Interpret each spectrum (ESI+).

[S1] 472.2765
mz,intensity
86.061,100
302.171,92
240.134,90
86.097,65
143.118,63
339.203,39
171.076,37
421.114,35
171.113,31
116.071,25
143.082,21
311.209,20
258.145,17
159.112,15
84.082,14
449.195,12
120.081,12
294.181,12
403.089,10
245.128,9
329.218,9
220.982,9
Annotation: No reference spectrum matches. No formula scored well. Low-mass fragments fit 171.076 C7H11N2O3+, 143.082 C6H11N2O2+, 120.081 C8H10N+, 116.071 C5H10NO2+, 86.097 C5H12N+, 86.061 C4H8NO+, 84.082 C5H10N+. Often a marker: 86.097 (leucine or isoleucine immonium); isomers are possible. Observed at 0.6 min.

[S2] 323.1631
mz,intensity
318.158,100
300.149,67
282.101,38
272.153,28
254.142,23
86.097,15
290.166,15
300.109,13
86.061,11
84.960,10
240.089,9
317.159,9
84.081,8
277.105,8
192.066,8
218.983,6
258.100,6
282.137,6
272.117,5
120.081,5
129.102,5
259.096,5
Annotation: Reads as metal adduct ion. (p = 0.54). Observed at 0.6 min.

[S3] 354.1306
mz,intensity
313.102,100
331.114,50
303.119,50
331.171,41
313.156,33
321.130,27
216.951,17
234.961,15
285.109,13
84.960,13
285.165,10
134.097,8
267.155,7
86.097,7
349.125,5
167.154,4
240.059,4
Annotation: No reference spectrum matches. No formula scored well. Low-mass fragments fit 134.097 C9H12N+, 86.097 C5H12N+. Observed at 0.6 min.

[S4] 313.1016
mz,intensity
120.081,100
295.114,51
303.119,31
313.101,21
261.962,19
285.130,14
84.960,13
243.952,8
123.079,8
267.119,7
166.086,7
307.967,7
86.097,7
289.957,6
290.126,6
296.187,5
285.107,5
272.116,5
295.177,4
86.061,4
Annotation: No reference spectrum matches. No formula scored well. Low-mass fragments fit 120.081 C8H10N+, 86.097 C5H12N+. Often a marker: 120.081 (phenylalanine immonium); isomers are possible. Observed at 0.6 min.

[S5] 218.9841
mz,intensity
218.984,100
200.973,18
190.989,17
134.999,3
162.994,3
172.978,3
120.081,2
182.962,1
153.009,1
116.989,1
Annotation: Ion formula probably C7H4N2NaO3S+. The call may need more than this one scan. (p = 0.69). Observed at 0.6 min.
Peak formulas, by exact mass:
- 218.984: precursor
- 190.989: C6H4N2NaO2S+ (loss of CO)
- 162.994: C5H4N2NaOS+ (loss of C2O2)
- 134.999: C4H4N2NaS+ (loss of C3O3)

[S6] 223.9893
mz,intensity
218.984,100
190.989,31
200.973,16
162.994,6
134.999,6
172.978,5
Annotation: Reads as metal adduct ion. (p = 0.58). Observed at 0.6 min.

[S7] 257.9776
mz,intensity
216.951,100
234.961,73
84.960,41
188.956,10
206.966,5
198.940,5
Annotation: Reads as inorganic or metal-containing ion. (p = 0.80). Observed at 0.6 min.

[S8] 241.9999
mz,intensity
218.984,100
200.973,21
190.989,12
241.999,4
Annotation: Reads as inorganic or metal-containing ion. (p = 0.80). Observed at 0.6 min.

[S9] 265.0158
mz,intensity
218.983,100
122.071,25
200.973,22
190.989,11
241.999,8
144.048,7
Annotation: Reads as metal adduct ion. (p = 0.66). Observed at 0.6 min.

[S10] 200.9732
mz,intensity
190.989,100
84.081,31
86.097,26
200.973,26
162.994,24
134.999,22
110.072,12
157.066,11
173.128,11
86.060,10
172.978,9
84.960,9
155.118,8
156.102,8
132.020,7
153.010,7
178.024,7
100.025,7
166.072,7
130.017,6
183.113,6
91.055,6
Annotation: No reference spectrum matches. No formula scored well. Observed at 0.6 min.

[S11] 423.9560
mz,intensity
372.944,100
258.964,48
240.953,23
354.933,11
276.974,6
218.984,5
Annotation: Reads as inorganic or metal-containing ion. (p = 0.80). Observed at 0.6 min.

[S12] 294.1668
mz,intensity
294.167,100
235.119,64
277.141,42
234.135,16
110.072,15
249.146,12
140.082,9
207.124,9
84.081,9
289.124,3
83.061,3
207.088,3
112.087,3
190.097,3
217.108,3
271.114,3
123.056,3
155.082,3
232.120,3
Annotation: C12H20N7O2+; most likely C12H19N7O2 as [M+H]+. No structure assigned. (p = 0.78). Observed at 0.6 min.
Peak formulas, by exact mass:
- 294.167: precursor
- 277.141: C12H17N6O2+ (loss of NH3)
- 249.146: C11H17N6O+ (loss of CH3NO)
- 235.119: C11H15N4O2+ (loss of CH5N3)
- 234.135: C11H16N5O+ (loss of CH4N2O)
- 232.120: C11H14N5O+ (loss of CH6N2O)
- 217.108: C11H13N4O+ (loss of CH7N3O)
- 207.124: C10H15N4O+ (loss of C2H5N3O)
- 207.088: C9H11N4O2+ (loss of C3H9N3)
- 190.097: C10H12N3O+
- 155.082: C7H11N2O2+
- 140.082: C6H10N3O+
- 123.056: C6H7N2O+
- 112.087: C5H10N3+
- 110.072: C5H8N3+
- 84.081: C5H10N+
- 83.061: C4H7N2+
Possible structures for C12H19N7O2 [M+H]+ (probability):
- N=C(N)NCCCC1NC(=O)C(Cc2cnc[nH]2)NC1=O (in silico): 0.20
- something else: 0.80

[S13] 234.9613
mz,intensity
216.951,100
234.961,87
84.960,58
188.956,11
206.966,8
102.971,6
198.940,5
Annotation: Reads as inorganic or metal-containing ion. (p = 0.80). Observed at 0.6 min.

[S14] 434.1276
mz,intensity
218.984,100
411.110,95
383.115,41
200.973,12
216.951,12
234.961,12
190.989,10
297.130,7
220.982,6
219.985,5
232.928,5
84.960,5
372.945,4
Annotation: Reads as metal adduct ion. (p = 0.54). Observed at 0.6 min.

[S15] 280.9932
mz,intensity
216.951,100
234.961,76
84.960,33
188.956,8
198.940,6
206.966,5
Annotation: Reads as inorganic or metal-containing ion. (p = 0.80). Observed at 0.6 min.

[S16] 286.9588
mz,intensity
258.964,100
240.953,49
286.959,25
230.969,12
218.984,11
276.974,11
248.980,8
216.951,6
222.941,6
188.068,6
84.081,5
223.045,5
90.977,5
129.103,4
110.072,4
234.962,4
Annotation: Reads as inorganic or metal-containing ion. (p = 0.80). Observed at 0.6 min.

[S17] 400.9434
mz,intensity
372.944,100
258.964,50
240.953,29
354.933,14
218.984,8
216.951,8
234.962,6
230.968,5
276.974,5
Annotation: Reads as inorganic or metal-containing ion. (p = 0.80). Observed at 0.7 min.

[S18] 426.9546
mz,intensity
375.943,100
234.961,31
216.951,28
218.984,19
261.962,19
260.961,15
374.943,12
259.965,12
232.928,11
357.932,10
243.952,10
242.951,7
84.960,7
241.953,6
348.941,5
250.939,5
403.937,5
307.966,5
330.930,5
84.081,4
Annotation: Reads as inorganic or metal-containing ion. (p = 0.80). Observed at 0.7 min.

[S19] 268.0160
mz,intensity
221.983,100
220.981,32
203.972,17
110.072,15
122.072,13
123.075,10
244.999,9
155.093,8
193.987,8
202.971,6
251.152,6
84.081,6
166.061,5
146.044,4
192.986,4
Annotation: Reads as inorganic or metal-containing ion. (p = 0.80). Observed at 0.7 min.

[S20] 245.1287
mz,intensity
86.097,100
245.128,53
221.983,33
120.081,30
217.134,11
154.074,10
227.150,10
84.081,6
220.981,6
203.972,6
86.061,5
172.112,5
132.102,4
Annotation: [M+H]+ of C14H16N2O2; probably cyclo(L-Phe-D-Pro), O=C1NC(Cc2ccccc2)C(=O)N2CCCC12 or a near isomer. (p = 0.70). Observed at 0.7 min.
Peak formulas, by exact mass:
- 245.128: precursor
- 217.134: C13H17N2O+ (loss of CO)
- 172.112: C12H14N+ (loss of C2H3NO2)
- 154.074: C7H10N2O2+•
- 120.081: C8H10N+
- 86.097: C5H12N+
- 86.061: C4H8NO+
- 84.081: C5H10N+
Possible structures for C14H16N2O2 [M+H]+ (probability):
- cyclo(L-Phe-D-Pro), O=C1NC(Cc2ccccc2)C(=O)N2CCCC12: 0.70
- something else: 0.30

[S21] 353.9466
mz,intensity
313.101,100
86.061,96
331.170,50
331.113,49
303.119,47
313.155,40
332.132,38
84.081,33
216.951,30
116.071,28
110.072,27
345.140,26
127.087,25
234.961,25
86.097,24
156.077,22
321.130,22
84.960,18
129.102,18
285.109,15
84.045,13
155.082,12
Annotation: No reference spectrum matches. No formula scored well. Low-mass fragments fit 127.087 C6H11N2O+, 116.071 C5H10NO2+, 86.097 C5H12N+, 86.061 C4H8NO+, 84.081 C5H10N+, 84.045 C4H6NO+. Often a marker: 86.097 (leucine or isoleucine immonium), 84.081 (lysine or pipecolate immonium); isomers are possible. Observed at 0.7 min.

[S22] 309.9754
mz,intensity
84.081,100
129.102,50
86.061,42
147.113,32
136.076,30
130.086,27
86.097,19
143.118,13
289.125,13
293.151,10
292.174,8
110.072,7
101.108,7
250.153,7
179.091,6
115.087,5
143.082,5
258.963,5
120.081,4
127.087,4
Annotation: Reads as inorganic or metal-containing ion. A better scan would help confirm this. (p = 0.78). Observed at 0.7 min.

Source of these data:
Source: Alteromonas
Mass spectrometer: Q Exactive
Medium: iron-supplemented medium
Genotype: wild type
Extract: PPL SPE, not acidified
Data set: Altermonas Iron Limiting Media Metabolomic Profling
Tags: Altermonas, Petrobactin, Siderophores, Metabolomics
